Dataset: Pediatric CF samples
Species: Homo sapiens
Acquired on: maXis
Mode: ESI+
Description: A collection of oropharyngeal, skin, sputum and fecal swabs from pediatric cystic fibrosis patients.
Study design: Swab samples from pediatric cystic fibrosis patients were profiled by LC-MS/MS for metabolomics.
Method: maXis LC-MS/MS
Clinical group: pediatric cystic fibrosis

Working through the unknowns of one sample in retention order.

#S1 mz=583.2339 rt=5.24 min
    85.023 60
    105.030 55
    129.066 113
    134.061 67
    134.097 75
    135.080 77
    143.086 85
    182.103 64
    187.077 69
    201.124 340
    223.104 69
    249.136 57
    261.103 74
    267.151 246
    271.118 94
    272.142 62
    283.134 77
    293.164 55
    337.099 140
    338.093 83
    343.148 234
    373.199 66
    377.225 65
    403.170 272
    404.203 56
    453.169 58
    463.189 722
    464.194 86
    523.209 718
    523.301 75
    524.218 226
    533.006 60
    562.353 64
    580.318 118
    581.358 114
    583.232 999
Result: Composition C26H40NaO13+; not identified further. A better scan would help confirm this.

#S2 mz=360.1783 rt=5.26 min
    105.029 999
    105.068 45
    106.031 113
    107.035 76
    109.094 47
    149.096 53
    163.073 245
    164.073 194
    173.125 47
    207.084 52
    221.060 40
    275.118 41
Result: Ion formula probably C20H26NO5+. A better scan would help confirm this. Much of the strong signal is not assigned to this ion.

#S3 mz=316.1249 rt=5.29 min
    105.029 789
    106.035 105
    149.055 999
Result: Composition C18H19O5+; not identified further. The selected precursor is its M+1 isotope peak.

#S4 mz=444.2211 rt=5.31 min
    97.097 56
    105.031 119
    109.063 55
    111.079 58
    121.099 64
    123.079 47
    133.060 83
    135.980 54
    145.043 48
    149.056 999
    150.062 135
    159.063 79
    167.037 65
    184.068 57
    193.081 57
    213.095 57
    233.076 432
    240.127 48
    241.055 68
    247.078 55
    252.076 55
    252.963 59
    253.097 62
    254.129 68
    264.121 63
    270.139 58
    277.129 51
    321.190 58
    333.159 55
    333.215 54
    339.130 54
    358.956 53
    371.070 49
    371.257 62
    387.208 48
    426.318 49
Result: Ion formula probably C21H34NO9+. A better scan would help confirm this. Much of the strong signal is not assigned to this ion.

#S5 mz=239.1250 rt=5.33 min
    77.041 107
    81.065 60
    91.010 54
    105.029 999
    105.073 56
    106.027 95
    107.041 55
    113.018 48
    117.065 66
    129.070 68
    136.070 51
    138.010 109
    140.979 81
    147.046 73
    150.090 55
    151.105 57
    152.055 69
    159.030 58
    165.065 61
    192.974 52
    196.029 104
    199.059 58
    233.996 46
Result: Low-mass fragments fit 117.065 C4H9N2O2+.

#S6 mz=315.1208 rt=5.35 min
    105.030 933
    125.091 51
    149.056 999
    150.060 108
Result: Composition C18H19O5+; not identified further. A better scan would help confirm this. Much of the strong signal is not assigned to this ion.

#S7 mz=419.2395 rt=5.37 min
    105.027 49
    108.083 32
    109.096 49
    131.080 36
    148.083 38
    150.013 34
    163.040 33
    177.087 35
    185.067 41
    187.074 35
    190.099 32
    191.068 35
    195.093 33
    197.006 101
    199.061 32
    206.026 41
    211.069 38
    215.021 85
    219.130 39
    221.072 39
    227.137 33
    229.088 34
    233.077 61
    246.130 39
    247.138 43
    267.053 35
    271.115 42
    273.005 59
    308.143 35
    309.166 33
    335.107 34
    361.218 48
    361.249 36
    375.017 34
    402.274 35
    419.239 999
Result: Ion formula probably C22H36NaO6+. This ion alone may not settle the call.

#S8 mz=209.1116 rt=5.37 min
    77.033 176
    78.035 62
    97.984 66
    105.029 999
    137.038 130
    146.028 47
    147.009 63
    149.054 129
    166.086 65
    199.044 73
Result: Tentative formulas, best first: C7H17N2O5+ (score 0.10, explains 37%).

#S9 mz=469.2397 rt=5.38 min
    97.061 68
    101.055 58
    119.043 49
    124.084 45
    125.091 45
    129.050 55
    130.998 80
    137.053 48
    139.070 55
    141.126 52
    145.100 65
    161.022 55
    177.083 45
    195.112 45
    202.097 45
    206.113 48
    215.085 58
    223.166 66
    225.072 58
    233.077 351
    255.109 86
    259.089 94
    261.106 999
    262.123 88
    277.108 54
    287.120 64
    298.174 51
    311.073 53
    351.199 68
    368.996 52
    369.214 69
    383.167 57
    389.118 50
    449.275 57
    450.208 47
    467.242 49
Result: Ion formula probably C22H38NaO9+. The call may need more than this one scan.

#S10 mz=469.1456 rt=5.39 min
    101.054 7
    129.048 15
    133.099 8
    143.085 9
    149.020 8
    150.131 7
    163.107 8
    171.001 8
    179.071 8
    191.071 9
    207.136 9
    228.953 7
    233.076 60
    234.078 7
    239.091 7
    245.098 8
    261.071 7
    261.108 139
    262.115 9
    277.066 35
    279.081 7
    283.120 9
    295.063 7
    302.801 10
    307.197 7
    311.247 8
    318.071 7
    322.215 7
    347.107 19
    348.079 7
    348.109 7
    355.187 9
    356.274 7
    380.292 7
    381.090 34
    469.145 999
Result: Ion formula probably C24H26ClN4O2S+. A better scan would help confirm this.

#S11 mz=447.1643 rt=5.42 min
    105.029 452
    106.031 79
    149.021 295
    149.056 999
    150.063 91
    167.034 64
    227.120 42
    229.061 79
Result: Ion formula probably C23H27O9+. This ion alone may not settle the call. Much of the strong signal is not assigned to this ion.

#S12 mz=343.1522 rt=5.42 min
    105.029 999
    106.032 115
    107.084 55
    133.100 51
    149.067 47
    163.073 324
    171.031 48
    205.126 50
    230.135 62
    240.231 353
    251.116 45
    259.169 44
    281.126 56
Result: Ion formula probably C20H23O5+. Much of the strong signal is not assigned to this ion.

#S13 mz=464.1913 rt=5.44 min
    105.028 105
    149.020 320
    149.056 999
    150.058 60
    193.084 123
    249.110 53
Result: Composition C23H30NO9+; not identified further. A better scan would help confirm this. Much of the strong signal is not assigned to this ion.

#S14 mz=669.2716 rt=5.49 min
    227.142 65 (C16H19O+)
    337.102 447
    338.109 87
    353.097 999
    354.100 200
    549.232 92 (C28H37O11+ loss of C2H9NaO4)
    609.248 150 (C28H42NaO13+ loss of C2H4O2)
    669.270 236 (precursor)
Result: Ion formula probably C30H46NaO15+. (p = 0.69)

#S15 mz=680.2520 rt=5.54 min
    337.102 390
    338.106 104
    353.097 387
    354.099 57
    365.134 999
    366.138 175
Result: Tentative formulas, best first: C30H43NNaO15+ (score 0.22, explains 97%).
